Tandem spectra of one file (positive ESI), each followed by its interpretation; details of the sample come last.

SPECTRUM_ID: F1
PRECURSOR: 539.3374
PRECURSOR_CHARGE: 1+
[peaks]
{"mz": 57.0341, "i": 20} C3H5O+;
{"mz": 59.0496, "i": 8} C3H7O+;
{"mz": 67.0546, "i": 7} C5H7+;
{"mz": 69.0703, "i": 10} C5H9+;
{"mz": 71.0495, "i": 12} C4H7O+;
{"mz": 81.0701, "i": 15} C6H9+;
{"mz": 83.0858, "i": 11} C6H11+;
{"mz": 89.0598, "i": 7} C4H9O2+;
{"mz": 95.0856, "i": 14} C7H11+;
{"mz": 97.1012, "i": 9} C7H13+;
{"mz": 98.9843, "i": 9} H4O4P+;
{"mz": 109.1012, "i": 9} C8H13+;
{"mz": 122.0270, "i": 16};
{"mz": 123.0440, "i": 4} C7H7O2+;
{"mz": 130.0500, "i": 9};
{"mz": 145.0861, "i": 100} C7H13O3+;
{"mz": 155.0105, "i": 19} C3H8O5P+;
{"mz": 157.1227, "i": 7} C9H17O2+;
{"mz": 164.0378, "i": 11};
{"mz": 281.0792, "i": 12} C10H18O7P+;
{"mz": 367.3214, "i": 36} C23H43O3+;
{"mz": 368.3249, "i": 10}
//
Ion C26H52O9P+, likely [M+H]+ of C26H51O9P; structure open. Likely class: Glycerophospholipids. Eluted at 5.1 min.

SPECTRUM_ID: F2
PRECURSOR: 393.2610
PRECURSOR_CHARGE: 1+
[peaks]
{"mz": 57.0704, "i": 14} C4H9+;
{"mz": 67.0547, "i": 4};
{"mz": 71.0859, "i": 22} C5H11+;
{"mz": 72.0892, "i": 5};
{"mz": 81.0700, "i": 14} C6H9+;
{"mz": 83.0856, "i": 3};
{"mz": 93.0698, "i": 3};
{"mz": 95.0856, "i": 13} C7H11+;
{"mz": 109.1012, "i": 10} C8H13+;
{"mz": 115.0367, "i": 62} C3H8NaO3+;
{"mz": 119.0856, "i": 6} C9H11+;
{"mz": 123.0441, "i": 10} C7H7O2+;
{"mz": 149.0236, "i": 100};
{"mz": 149.0606, "i": 4} C9H9O2+;
{"mz": 150.0269, "i": 41};
{"mz": 151.0280, "i": 5};
{"mz": 167.0347, "i": 11};
{"mz": 168.0376, "i": 4};
{"mz": 301.2133, "i": 17} C18H30NaO2+;
{"mz": 357.2435, "i": 5};
{"mz": 375.2527, "i": 5} C21H36NaO4+;
{"mz": 393.2619, "i": 80} C21H38NaO5+ (precursor)
//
Ion C21H38NaO5+, likely [M+Na]+ of C21H38O5; structure open. Eluted at 5.1 min.

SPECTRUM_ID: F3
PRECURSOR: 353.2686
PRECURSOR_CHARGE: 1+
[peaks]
{"mz": 57.0704, "i": 10} C4H9+;
{"mz": 69.0704, "i": 7} C5H9+;
{"mz": 71.0859, "i": 12} C5H11+;
{"mz": 74.0604, "i": 26};
{"mz": 81.0703, "i": 13} C6H9+;
{"mz": 85.1014, "i": 16} C6H13+;
{"mz": 89.0599, "i": 24};
{"mz": 93.0701, "i": 8} C7H9+;
{"mz": 95.0858, "i": 9} C7H11+;
{"mz": 107.0858, "i": 8} C8H11+;
{"mz": 109.1012, "i": 11} C8H13+;
{"mz": 119.0855, "i": 6} C9H11+;
{"mz": 121.1014, "i": 7} C9H13+;
{"mz": 133.0860, "i": 9};
{"mz": 133.1012, "i": 11} C10H13+;
{"mz": 135.1168, "i": 6} C10H15+;
{"mz": 165.0915, "i": 21};
{"mz": 195.1223, "i": 13};
{"mz": 205.1228, "i": 7};
{"mz": 230.1409, "i": 7};
{"mz": 335.2786, "i": 12};
{"mz": 353.2675, "i": 100} C19H38NaO4+ (precursor)
//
Best ion formula, uncertain: C19H38NaO4+. Eluted at 5.1 min.

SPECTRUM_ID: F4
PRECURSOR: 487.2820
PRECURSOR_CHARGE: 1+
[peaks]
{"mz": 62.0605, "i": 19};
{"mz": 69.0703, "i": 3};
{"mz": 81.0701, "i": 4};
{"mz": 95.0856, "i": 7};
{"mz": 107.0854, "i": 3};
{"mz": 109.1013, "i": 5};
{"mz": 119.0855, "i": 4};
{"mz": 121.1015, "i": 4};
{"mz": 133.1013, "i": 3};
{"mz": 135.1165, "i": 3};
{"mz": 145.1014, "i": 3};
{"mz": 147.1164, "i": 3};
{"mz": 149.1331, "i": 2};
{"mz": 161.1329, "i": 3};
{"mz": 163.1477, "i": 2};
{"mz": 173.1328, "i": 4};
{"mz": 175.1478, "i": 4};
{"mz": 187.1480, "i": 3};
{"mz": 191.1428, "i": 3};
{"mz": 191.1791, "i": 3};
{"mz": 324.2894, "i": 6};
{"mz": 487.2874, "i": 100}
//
Low-mass fragments fit 173.1328 C13H17+, 163.1477 C12H19+, 161.1329 C12H17+, 149.1331 C11H17+, 147.1164 C11H15+, 145.1014 C11H13+, 135.1165 C10H15+, 133.1013 C10H13+, 121.1015 C9H13+, 119.0855 C9H11+, 109.1013 C8H13+, 107.0854 C8H11+, 95.0856 C7H11+, 81.0701 C6H9+, 69.0703 C5H9+, 62.0605 C2H8NO+. Tentative formulas, best first: C24H43N2O6S+ (score 0.10, explains 100%). Eluted at 5.1 min.

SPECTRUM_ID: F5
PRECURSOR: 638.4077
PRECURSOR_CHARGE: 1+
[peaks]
{"mz": 58.0657, "i": 99} C3H8N+;
{"mz": 59.0690, "i": 4};
{"mz": 76.0759, "i": 7} C3H10NO+;
{"mz": 81.0703, "i": 4} C6H9+;
{"mz": 95.0857, "i": 4};
{"mz": 134.0602, "i": 100} C8H8NO+;
{"mz": 135.0636, "i": 8};
{"mz": 138.0553, "i": 14} C7H8NO2+;
{"mz": 152.0709, "i": 87} C8H10NO2+;
{"mz": 153.0746, "i": 6};
{"mz": 177.0323, "i": 4};
{"mz": 186.0769, "i": 4};
{"mz": 204.0869, "i": 6} C8H14NO5+;
{"mz": 300.0839, "i": 12}
//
Tentatively CNc1ccccc1C(=O)OC1CC2(C)C(O)CC3(C)C(C(=O)CC4C5(C)CCC(O)C(C)(CO)C5CCC43C)C2CC1(C)C=O or a related isomer (C38H55NO7, [M+H]+). Likely class: Prenol lipids. A better scan would help confirm this. Eluted at 5.1 min.
Possible structures for C38H55NO7 [M+H]+ (probability): CNc1ccccc1C(=O)OC1CC2(C)C(O)CC3(C)C(C(=O)CC4C5(C)CCC(O)C(C)(CO)C5CCC43C)C2CC1(C)C=O 36%; CNc1ccccc1C(=O)OC1CC2(C)C(O)CC3(C)C4(C)CCC5C(C)(CO)C(O)CCC5(C)C4CC4OC43C2CC1(C)C=O 15%; other 49%

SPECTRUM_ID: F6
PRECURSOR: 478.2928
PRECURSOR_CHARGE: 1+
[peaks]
{"mz": 62.0605, "i": 6} C2H8NO+;
{"mz": 67.0547, "i": 3};
{"mz": 69.0703, "i": 3};
{"mz": 81.0701, "i": 4} C6H9+;
{"mz": 95.0856, "i": 4} C7H11+;
{"mz": 149.0962, "i": 4} C10H13O+;
{"mz": 306.2788, "i": 100} C20H36NO+;
{"mz": 307.2821, "i": 23};
{"mz": 337.2740, "i": 13} C21H37O3+
//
Tentatively GP-NAE 18:2, CCCCCC=CCC=CCCCCCCCC(=O)NCCOP(=O)(O)OCC(O)CO or a related isomer (C23H44NO7P, [M+H]+). Likely class: Glycerophospholipids. Eluted at 5.0 min.
Possible structures for C23H44NO7P [M+H]+ (probability): GP-NAE 18:2, CCCCCC=CCC=CCCCCCCCC(=O)NCCOP(=O)(O)OCC(O)CO 57%; other 43%

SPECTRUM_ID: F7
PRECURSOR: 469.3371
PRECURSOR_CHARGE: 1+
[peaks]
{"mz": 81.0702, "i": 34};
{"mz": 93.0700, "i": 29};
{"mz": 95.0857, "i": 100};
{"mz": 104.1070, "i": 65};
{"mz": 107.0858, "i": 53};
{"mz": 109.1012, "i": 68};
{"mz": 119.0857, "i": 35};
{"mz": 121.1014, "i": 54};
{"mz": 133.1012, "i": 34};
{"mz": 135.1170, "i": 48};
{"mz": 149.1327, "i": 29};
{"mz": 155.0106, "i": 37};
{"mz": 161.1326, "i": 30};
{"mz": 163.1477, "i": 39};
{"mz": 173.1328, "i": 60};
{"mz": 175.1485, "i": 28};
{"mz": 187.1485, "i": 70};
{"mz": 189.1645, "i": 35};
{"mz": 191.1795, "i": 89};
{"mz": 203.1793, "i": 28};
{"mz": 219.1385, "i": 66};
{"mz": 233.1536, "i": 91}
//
Low-mass fragments fit 173.1328 C13H17+, 163.1477 C12H19+, 161.1326 C12H17+, 149.1327 C11H17+, 135.1170 C10H15+, 133.1012 C10H13+, 121.1014 C9H13+, 119.0857 C9H11+, 109.1012 C8H13+, 107.0858 C8H11+, 104.1070 C5H14NO+, 95.0857 C7H11+, 93.0700 C7H9+, 81.0702 C6H9+. Possible markers: 104.1070 (choline). Eluted at 5.1 min.

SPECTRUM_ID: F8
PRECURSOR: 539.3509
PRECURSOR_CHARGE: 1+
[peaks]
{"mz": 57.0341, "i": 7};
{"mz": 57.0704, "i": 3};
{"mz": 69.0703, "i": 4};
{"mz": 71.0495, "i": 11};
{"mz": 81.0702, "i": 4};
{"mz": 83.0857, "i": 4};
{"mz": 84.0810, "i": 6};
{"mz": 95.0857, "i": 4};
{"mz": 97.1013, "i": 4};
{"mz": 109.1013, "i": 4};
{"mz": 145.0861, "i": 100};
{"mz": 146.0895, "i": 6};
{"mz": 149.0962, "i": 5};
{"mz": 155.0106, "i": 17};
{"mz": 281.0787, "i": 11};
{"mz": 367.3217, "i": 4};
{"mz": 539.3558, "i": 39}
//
Low-mass fragments fit 84.0810 C5H10N+, 71.0495 C4H7O+, 57.0341 C3H5O+. Eluted at 5.1 min.

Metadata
Source: Mus musculus
Mass spectrometer: QExactive
Study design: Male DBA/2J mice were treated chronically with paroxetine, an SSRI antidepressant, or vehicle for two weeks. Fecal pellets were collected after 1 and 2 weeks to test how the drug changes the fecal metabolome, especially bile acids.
Strain: DBA/2J
Time: 2 weeks
Material: feces
Title: Mouse Paroxetine administration
